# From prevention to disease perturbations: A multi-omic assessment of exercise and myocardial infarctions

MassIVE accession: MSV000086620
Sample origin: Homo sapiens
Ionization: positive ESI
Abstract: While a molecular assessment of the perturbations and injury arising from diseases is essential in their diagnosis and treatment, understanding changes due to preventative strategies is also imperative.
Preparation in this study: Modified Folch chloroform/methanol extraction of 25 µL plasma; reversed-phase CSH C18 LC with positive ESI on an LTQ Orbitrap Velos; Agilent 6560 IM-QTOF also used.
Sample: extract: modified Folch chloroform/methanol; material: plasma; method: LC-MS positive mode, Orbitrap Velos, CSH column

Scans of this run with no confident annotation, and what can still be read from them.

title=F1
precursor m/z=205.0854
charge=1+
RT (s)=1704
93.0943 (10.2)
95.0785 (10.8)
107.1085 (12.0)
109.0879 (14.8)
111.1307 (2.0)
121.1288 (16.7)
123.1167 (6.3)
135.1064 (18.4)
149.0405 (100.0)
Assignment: Best ion formula, uncertain: C12H13O3+. This scan alone may not settle the call. Some main peaks are unassigned, so the spectrum may be mixed.

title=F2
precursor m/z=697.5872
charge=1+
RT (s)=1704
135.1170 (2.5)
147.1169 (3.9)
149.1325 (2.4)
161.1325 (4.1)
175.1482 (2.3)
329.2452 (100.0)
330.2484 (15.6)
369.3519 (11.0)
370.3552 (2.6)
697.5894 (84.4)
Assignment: Likely formula C47H78O2 ([M+Na]+, ion C47H78NaO2+). Likely class: Steroids and steroid derivatives. (p = 0.95).
Fragment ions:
  161.1325 C12H17+
  329.2452 C20H34NaO2+
  369.3519 C27H45+
  697.5894 C47H78NaO2+ (precursor)

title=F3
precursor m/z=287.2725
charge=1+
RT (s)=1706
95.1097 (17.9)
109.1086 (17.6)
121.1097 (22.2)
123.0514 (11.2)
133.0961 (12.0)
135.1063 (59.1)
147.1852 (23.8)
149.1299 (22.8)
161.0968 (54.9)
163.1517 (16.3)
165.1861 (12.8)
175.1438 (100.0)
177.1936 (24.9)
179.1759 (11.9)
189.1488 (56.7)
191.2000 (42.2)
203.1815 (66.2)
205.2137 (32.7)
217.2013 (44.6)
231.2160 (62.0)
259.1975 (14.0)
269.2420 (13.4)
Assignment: The ion is C21H35+. This scan alone may not settle the call. Some main peaks are unassigned, so the spectrum may be mixed.

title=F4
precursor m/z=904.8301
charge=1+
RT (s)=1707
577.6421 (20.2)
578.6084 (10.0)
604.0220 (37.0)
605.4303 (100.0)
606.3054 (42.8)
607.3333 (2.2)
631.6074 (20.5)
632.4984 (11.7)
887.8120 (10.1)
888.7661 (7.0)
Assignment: Best ion formula, uncertain: C57H110NO6+. Some main peaks are unassigned, so the spectrum may be mixed.

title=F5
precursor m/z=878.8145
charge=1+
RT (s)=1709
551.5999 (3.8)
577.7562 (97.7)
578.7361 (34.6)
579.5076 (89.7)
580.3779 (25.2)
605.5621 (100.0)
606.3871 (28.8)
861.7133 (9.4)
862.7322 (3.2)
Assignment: Best ion formula, uncertain: C55H108NO6+. This scan alone may not settle the call.

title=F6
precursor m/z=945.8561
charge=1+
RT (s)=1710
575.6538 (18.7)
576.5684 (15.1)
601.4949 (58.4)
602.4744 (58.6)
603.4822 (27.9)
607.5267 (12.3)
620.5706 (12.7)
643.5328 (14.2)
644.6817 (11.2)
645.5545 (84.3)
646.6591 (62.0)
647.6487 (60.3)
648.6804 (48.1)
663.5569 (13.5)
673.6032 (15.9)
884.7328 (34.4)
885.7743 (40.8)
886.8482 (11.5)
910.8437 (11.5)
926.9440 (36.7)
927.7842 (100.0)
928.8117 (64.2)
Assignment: Best ion formula, uncertain: C59H113N2O6+. This ion alone may not settle the call.

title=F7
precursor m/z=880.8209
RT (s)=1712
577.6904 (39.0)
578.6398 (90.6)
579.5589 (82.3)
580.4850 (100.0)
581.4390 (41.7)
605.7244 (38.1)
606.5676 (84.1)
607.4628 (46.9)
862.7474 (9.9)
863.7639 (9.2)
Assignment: Best ion formula, uncertain: C55H108NO6+. What was isolated is the M+2 isotope of that ion.

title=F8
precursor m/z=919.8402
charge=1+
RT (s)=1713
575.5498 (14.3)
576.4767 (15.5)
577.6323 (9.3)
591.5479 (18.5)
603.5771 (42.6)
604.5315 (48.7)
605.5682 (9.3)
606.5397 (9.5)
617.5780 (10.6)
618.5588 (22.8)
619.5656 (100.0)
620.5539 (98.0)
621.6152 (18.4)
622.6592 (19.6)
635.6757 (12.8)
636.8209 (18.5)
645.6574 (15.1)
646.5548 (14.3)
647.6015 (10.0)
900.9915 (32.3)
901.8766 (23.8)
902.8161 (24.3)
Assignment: Best ion formula, uncertain: C57H111N2O6+. This scan alone may not settle the call. (p = 0.78).
Fragment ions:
  575.5498 C37H71N2O2+
  576.4767 C36H64O5+•
  604.5315 C38H70NO4+
  618.5588 C40H74O4+•
  619.5656 C40H75O4+
  621.6152 C41H81O3+
  646.5548 C41H74O5+•
  902.8161 C57H108NO6+
